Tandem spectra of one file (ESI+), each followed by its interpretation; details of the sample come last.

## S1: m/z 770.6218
- peak_mz = 752.589; ab = 100
- peak_mz = 572.534; ab = 39
- peak_mz = 304.299; ab = 35; assignment = C21H38N+
- peak_mz = 590.554; ab = 35; assignment = C38H72NO3+
- peak_mz = 560.534; ab = 19
- peak_mz = 590.581; ab = 15; assignment = C39H76NO2+
- peak_mz = 752.630; ab = 10
- peak_mz = 681.648; ab = 9
- peak_mz = 572.557; ab = 9; assignment = C35H74NO4+
- peak_mz = 684.640; ab = 7
- peak_mz = 286.267; ab = 7
- peak_mz = 287.268; ab = 6
- peak_mz = 386.337; ab = 5
- peak_mz = 580.549; ab = 4
- peak_mz = 86.097; ab = 4
- peak_mz = 105.069; ab = 4
- peak_mz = 381.393; ab = 4
- peak_mz = 645.630; ab = 3
- peak_mz = 102.126; ab = 3
Best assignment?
Tentative composition C44H84NO9+. This scan alone may not settle the call. Confidence 0.60. Eluted at 11.4 min.

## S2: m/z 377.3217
- peak_mz = 377.321; ab = 100; assignment = C28H41+ precursor
- peak_mz = 157.101; ab = 84; assignment = C12H13+
- peak_mz = 81.068; ab = 58; assignment = C6H9+
- peak_mz = 69.072; ab = 51
- peak_mz = 195.113; ab = 36
- peak_mz = 185.128; ab = 26
- peak_mz = 183.112; ab = 26
- peak_mz = 293.223; ab = 22; assignment = C22H29+
- peak_mz = 83.086; ab = 12; assignment = C6H11+
- peak_mz = 57.074; ab = 5
Annotation?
Tentative composition C28H41+. Confidence 0.61. Eluted at 11.4 min.

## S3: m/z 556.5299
- peak_mz = 538.524; ab = 100; assignment = C34H68NO3+
- peak_mz = 556.531; ab = 35; assignment = C34H70NO4+ precursor
- peak_mz = 284.290; ab = 14
- peak_mz = 272.256; ab = 8; assignment = C16H34NO2+
- peak_mz = 266.287; ab = 8
- peak_mz = 95.092; ab = 4
Identity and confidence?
A weak lead: Cer 34:0;O3, C34H69NO4, [M+H]+. Confidence 0.57. Eluted at 11.4 min.

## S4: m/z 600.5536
- peak_mz = 582.543; ab = 100; assignment = C36H72NO4+
- peak_mz = 600.557; ab = 58; assignment = C36H74NO5+ precursor
- peak_mz = 264.268; ab = 19; assignment = C18H34N+
- peak_mz = 282.281; ab = 19; assignment = C18H36NO+
- peak_mz = 564.535; ab = 17; assignment = C36H70NO3+
- peak_mz = 300.286; ab = 13
- peak_mz = 270.268; ab = 6
- peak_mz = 383.319; ab = 6
- peak_mz = 265.250; ab = 6
- peak_mz = 300.300; ab = 3
- peak_mz = 583.501; ab = 3
- peak_mz = 546.517; ab = 3
- peak_mz = 409.376; ab = 2
- peak_mz = 350.239; ab = 2
Which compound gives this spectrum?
Ion C36H74NO5+, likely [M+H]+ of C36H73NO5; structure open. Class: Sphingolipids. Confidence 0.99. Eluted at 11.4 min.

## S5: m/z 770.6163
- peak_mz = 752.593; ab = 100
- peak_mz = 572.539; ab = 94; assignment = C38H70NO2+
- peak_mz = 590.551; ab = 93; assignment = C38H72NO3+
- peak_mz = 752.621; ab = 88
- peak_mz = 262.253; ab = 81; assignment = C18H32N+
- peak_mz = 590.526; ab = 24; assignment = C41H68NO+
- peak_mz = 574.547; ab = 24
- peak_mz = 753.696; ab = 14
- peak_mz = 280.262; ab = 13; assignment = C18H34NO+
- peak_mz = 665.581; ab = 13
- peak_mz = 339.308; ab = 11
- peak_mz = 666.611; ab = 10
- peak_mz = 675.647; ab = 6
- peak_mz = 572.514; ab = 6
- peak_mz = 133.100; ab = 6; assignment = C10H13+
- peak_mz = 91.055; ab = 5; assignment = C7H7+
- peak_mz = 645.610; ab = 5
- peak_mz = 135.117; ab = 3
What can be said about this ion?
The ion is C44H84NO9+. Class: Sphingolipids. Confidence 0.97. Eluted at 11.5 min.

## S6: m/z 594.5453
- peak_mz = 290.284; ab = 100; assignment = C20H36N+
- peak_mz = 576.536; ab = 81; assignment = C37H70NO3+
- peak_mz = 558.498; ab = 64
- peak_mz = 576.518; ab = 43
- peak_mz = 304.302; ab = 39; assignment = C21H38N+
- peak_mz = 276.263; ab = 34
- peak_mz = 594.551; ab = 33; assignment = C37H72NO4+ precursor
- peak_mz = 149.131; ab = 22; assignment = C11H17+
- peak_mz = 105.071; ab = 19; assignment = C8H9+
- peak_mz = 300.287; ab = 16; assignment = C18H38NO2+
- peak_mz = 71.086; ab = 11; assignment = C5H11+
- peak_mz = 259.237; ab = 7
- peak_mz = 122.093; ab = 5
- peak_mz = 91.058; ab = 4
Best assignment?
Probably Cer 37:2;O3, C37H71NO4, as [M+H]+. Confidence 0.76. Eluted at 11.5 min.

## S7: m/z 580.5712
- peak_mz = 562.552; ab = 100; assignment = C37H72NO2+
- peak_mz = 324.330; ab = 26
- peak_mz = 580.579; ab = 22
- peak_mz = 306.312; ab = 16
- peak_mz = 562.602; ab = 7
- peak_mz = 294.317; ab = 7; assignment = C20H40N+
- peak_mz = 256.271; ab = 5
- peak_mz = 544.564; ab = 5
- peak_mz = 342.345; ab = 4
- peak_mz = 256.261; ab = 3
- peak_mz = 395.195; ab = 3
- peak_mz = 111.119; ab = 2
- peak_mz = 107.081; ab = 2
What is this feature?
A weak lead: Cer 37:1;O2, C37H73NO3, [M+H]+. This scan alone may not settle the call. Confidence 0.50. Eluted at 11.6 min.

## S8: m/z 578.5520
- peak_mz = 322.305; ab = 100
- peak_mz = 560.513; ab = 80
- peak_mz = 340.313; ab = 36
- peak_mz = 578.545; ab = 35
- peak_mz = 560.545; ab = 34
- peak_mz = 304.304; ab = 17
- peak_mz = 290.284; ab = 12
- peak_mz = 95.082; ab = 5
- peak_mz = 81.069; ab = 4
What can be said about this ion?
The ion is C37H72NO3+. Eluted at 11.6 min.

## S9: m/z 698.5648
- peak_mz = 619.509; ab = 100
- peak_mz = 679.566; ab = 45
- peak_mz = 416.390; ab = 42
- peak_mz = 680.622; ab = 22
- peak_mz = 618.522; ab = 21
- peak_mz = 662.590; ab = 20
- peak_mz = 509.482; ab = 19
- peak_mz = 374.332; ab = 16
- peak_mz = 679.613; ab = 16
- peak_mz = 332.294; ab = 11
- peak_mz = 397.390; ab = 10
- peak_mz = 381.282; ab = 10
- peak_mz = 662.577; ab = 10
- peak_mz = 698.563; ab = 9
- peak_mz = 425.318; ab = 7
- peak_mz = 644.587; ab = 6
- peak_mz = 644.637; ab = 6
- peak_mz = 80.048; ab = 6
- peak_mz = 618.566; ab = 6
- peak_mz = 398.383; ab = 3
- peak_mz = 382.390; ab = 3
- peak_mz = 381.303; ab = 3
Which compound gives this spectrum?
Likely inorganic or metal-containing ion. This scan alone may not settle the call. Confidence 0.65. Eluted at 11.6 min.

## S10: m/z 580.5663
- peak_mz = 562.560; ab = 100; assignment = C37H72NO2+
- peak_mz = 324.328; ab = 39; assignment = C21H42NO+
- peak_mz = 544.550; ab = 26
- peak_mz = 342.331; ab = 16
- peak_mz = 256.258; ab = 12
- peak_mz = 306.299; ab = 7
- peak_mz = 306.314; ab = 7; assignment = C21H40N+
- peak_mz = 95.082; ab = 7
- peak_mz = 580.573; ab = 3; assignment = C37H74NO3+ precursor
- peak_mz = 60.047; ab = 3
Best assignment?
A weak lead: Cer 37:1;O2, C37H73NO3, [M+H]+. Confidence 0.54. Eluted at 11.6 min.

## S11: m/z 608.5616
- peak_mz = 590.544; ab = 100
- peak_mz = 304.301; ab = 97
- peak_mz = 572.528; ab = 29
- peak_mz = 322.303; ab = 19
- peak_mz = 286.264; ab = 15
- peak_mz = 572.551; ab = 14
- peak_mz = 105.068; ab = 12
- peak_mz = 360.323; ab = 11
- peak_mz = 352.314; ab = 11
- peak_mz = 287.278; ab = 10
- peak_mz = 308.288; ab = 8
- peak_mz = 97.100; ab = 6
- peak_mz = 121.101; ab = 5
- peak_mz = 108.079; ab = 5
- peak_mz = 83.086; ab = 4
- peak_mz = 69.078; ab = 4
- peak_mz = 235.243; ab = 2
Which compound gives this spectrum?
Tentative composition C38H74NO4+. This ion alone may not settle the call. Eluted at 11.7 min.

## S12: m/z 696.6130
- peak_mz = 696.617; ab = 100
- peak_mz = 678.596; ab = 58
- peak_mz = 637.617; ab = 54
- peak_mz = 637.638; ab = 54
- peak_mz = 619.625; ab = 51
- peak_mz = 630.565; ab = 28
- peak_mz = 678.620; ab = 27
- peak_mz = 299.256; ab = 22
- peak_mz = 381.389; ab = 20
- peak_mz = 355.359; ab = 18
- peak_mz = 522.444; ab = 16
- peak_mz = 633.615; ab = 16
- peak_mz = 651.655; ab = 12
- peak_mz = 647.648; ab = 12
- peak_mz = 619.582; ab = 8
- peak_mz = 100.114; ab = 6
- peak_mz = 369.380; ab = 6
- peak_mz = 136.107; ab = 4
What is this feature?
Tentative composition C42H82NO6+. This scan alone may not settle the call. Eluted at 11.7 min.

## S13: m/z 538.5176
- peak_mz = 282.277; ab = 100; assignment = C18H36NO+
- peak_mz = 300.288; ab = 22; assignment = C18H38NO2+
- peak_mz = 283.269; ab = 12
- peak_mz = 283.050; ab = 10
- peak_mz = 281.048; ab = 8
- peak_mz = 221.089; ab = 8
- peak_mz = 282.050; ab = 5
- peak_mz = 522.133; ab = 5
- peak_mz = 417.033; ab = 4
- peak_mz = 265.022; ab = 4
- peak_mz = 147.064; ab = 4
- peak_mz = 538.518; ab = 4; assignment = C34H68NO3+ precursor
- peak_mz = 284.045; ab = 3
- peak_mz = 328.969; ab = 3
- peak_mz = 328.329; ab = 3
Identity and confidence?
Tentative composition C34H68NO3+. Confidence 0.64. Eluted at 11.7 min.
Chance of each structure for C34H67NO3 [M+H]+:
  2-(hexadecanoylamino)ethyl hexadecanoate, CCCCCCCCCCCCCCCC(=O)NCCOC(=O)CCCCCCCCCCCCCCC 0.11
  none of these 0.89

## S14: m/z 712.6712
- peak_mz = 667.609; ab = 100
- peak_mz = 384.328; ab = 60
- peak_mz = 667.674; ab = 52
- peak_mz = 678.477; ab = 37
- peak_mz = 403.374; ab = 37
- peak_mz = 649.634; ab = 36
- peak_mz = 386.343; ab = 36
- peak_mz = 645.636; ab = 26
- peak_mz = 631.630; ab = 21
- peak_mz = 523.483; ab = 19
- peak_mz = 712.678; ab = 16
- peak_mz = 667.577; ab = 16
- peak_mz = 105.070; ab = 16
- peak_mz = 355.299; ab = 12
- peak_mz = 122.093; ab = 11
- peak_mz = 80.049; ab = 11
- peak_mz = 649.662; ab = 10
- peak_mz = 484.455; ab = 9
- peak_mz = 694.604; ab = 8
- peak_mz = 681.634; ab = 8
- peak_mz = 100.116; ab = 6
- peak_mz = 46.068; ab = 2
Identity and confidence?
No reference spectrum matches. Formula candidates: C46H86N3O2+, score 0.37. Mass differences fit C2H7N to 667.609. By mass alone: 105.070 C8H9+, 80.049 C5H6N+. Eluted at 11.7 min.

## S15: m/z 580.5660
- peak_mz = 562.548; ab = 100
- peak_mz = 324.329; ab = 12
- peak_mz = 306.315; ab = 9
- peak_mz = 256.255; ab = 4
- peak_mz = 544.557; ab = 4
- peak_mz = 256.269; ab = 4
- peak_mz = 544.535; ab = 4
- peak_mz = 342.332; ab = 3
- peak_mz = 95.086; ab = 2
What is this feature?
The ion is C37H74NO3+. This scan alone may not settle the call. Eluted at 11.8 min.

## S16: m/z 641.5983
- peak_mz = 641.598; ab = 100; assignment = C42H77N2O2+ precursor
- peak_mz = 386.342; ab = 90; assignment = C26H44NO+
- peak_mz = 358.311; ab = 87; assignment = C24H40NO+
- peak_mz = 375.337; ab = 35; assignment = C24H43N2O+
- peak_mz = 105.070; ab = 32; assignment = C8H9+
- peak_mz = 403.369; ab = 23; assignment = C26H47N2O+
- peak_mz = 557.259; ab = 7
- peak_mz = 363.266; ab = 3
- peak_mz = 122.098; ab = 2
- peak_mz = 219.212; ab = 2
- peak_mz = 306.243; ab = 2
Identity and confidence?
Ion C42H77N2O2+, likely [M+H]+ of C42H76N2O2; structure open. Confidence 0.89. Eluted at 11.8 min.
Chance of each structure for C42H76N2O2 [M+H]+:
  CCCCCCCCCCCCCCCCCC(=O)NCc1cccc(CNC(=O)CCCCCCCCCCCCCCC)c1 (in silico) 0.21
  none of these 0.79

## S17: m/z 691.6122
- peak_mz = 691.617; ab = 100; assignment = C44H80N2NaO2+ precursor
- peak_mz = 164.092; ab = 49
- peak_mz = 165.091; ab = 8; assignment = C10H13O2+
- peak_mz = 689.588; ab = 6
- peak_mz = 689.646; ab = 6
- peak_mz = 364.363; ab = 5
- peak_mz = 689.620; ab = 2
What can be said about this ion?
Ion C44H80N2NaO2+, likely [M+Na]+ of C44H80N2O2; structure open. This ion alone may not settle the call. Confidence 0.70. Eluted at 11.8 min.

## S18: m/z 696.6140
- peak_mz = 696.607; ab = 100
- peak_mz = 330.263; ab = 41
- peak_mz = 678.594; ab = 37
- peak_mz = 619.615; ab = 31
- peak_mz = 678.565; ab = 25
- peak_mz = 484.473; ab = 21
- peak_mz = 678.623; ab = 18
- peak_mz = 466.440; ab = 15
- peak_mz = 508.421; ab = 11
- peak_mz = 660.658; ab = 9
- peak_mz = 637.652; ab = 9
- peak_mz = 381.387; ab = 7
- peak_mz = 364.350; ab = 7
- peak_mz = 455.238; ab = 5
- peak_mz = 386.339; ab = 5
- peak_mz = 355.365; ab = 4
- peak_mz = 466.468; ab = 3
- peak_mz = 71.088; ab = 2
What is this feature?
Tentative composition C42H82NO6+. Eluted at 11.8 min.

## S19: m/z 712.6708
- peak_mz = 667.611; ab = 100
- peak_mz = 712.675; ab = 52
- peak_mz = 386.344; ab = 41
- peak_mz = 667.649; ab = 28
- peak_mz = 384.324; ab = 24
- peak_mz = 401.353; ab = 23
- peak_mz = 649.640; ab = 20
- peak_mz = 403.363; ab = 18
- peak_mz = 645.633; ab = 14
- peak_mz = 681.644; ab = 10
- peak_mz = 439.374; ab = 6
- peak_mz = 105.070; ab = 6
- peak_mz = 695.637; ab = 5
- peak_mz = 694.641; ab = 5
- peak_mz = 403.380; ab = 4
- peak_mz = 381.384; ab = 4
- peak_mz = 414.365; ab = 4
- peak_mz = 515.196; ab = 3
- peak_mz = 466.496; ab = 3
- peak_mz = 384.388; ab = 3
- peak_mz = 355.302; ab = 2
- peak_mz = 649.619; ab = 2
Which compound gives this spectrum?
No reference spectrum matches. Formula candidates: C46H86N3O2+, score 0.43. Mass differences fit CH3NO to 667.649, C2H7N to 667.611. By mass alone: 105.070 C8H9+. Eluted at 11.8 min.

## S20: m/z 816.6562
- peak_mz = 654.605; ab = 100; assignment = C40H80NO5+
- peak_mz = 636.591; ab = 80; assignment = C40H78NO4+
- peak_mz = 816.651; ab = 16; assignment = C46H90NO10+ precursor
- peak_mz = 618.569; ab = 15; assignment = C36H76NO6+
- peak_mz = 622.640; ab = 14
- peak_mz = 600.568; ab = 12
- peak_mz = 645.624; ab = 11; assignment = C43H81O3+
- peak_mz = 590.477; ab = 10
- peak_mz = 618.596; ab = 9; assignment = C44H76N+
- peak_mz = 195.033; ab = 7
- peak_mz = 701.616; ab = 6
- peak_mz = 667.594; ab = 6
- peak_mz = 298.288; ab = 5
- peak_mz = 262.260; ab = 5
- peak_mz = 401.340; ab = 5; assignment = C27H45O2+
- peak_mz = 398.360; ab = 5; assignment = C24H48NO3+
- peak_mz = 665.594; ab = 4
- peak_mz = 654.671; ab = 4; assignment = C42H88NO3+
- peak_mz = 636.631; ab = 4; assignment = C41H82NO3+
- peak_mz = 280.264; ab = 4; assignment = C18H34NO+
- peak_mz = 622.618; ab = 4
- peak_mz = 622.672; ab = 4
Identity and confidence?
Probably HexCer 40:1;O4, C46H89NO10, as [M+H]+. Confidence 0.88. Eluted at 11.9 min.

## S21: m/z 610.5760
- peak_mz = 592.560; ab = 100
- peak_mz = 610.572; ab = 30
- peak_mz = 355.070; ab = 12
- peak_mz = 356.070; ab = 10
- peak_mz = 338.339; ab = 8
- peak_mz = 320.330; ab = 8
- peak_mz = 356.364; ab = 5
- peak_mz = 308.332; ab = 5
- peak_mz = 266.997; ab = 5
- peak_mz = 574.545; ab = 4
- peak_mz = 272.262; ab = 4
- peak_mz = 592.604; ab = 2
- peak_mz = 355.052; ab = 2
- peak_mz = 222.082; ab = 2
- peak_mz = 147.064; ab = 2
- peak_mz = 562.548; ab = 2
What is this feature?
The ion is C38H76NO4+. This scan alone may not settle the call. Eluted at 11.9 min.

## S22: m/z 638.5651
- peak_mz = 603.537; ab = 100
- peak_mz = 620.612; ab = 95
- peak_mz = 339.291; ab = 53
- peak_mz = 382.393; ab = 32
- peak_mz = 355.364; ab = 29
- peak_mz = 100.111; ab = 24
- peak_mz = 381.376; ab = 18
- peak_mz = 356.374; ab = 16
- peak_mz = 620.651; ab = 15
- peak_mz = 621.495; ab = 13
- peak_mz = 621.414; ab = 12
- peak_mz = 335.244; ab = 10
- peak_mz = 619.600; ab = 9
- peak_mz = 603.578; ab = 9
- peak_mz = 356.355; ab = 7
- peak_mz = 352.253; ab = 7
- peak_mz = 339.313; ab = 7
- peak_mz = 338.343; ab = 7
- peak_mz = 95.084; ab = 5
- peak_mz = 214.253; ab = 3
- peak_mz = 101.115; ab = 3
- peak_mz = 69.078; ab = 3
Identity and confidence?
The ion is C39H76NO5+. Eluted at 11.9 min.

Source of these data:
Source given for the study: unidentified soil organisms
Acquired on: TripleTOF 5600
Run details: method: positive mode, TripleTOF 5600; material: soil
Title: Nitrogen deposition soil samples
